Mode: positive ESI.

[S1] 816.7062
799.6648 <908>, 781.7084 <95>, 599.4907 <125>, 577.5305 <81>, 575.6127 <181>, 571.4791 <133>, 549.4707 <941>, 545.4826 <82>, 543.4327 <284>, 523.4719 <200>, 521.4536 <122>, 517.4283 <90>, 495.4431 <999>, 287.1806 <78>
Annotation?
Ion formula C51H94NO6+; adduct and structure open. Retention time: 26.5 min.

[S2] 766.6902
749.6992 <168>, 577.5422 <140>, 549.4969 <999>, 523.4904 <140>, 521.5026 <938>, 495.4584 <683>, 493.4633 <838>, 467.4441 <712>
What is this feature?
Ion formula C47H92NO6+; adduct and structure open. A better scan would help confirm this. Retention time: 26.6 min.

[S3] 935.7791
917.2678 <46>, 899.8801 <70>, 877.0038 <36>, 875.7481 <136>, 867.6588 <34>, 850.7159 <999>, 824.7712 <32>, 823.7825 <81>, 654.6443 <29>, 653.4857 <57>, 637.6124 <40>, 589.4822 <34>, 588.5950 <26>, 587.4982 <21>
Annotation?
Ion formula probably C59H103N2O6+. This ion alone may not settle the call. (p = 0.80). Retention time: 26.6 min.

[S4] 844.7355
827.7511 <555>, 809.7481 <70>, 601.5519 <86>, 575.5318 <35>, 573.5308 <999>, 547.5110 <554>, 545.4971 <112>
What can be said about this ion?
Ion formula C53H98NO6+; adduct and structure open. A better scan would help confirm this. Retention time: 26.7 min.

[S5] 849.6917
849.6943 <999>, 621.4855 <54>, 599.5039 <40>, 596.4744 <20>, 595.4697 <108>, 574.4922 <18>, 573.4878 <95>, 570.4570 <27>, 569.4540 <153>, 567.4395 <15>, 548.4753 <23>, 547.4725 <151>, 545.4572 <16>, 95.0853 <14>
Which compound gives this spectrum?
Ion formula probably C53H94NaO6+. Retention time: 26.7 min.

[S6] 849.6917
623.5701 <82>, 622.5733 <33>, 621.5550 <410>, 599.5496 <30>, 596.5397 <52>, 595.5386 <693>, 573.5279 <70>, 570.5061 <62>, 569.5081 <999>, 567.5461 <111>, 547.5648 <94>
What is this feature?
Ion formula C53H94NaO6+; adduct and structure open. A better scan would help confirm this. Retention time: 26.7 min.

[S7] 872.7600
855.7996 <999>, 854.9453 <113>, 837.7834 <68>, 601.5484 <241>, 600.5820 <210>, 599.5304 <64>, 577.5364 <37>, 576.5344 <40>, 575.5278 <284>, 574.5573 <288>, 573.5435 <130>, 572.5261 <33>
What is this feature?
Ion formula probably C55H100NO6+. What was isolated is the M+2 isotope of that ion. Retention time: 26.8 min.

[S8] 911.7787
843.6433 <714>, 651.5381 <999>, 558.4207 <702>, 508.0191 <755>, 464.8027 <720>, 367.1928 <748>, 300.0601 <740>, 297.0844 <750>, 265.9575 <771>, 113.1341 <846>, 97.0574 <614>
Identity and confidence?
Ion formula probably C57H103N2O6+. This ion alone may not settle the call. Retention time: 26.8 min.

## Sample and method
Organism or sample type: Homo sapiens
MS platform: LTQ Velos ETD
Method: LC-MS/MS lipidomics positive mode
Clinical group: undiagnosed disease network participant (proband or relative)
Material: blood plasma
Study: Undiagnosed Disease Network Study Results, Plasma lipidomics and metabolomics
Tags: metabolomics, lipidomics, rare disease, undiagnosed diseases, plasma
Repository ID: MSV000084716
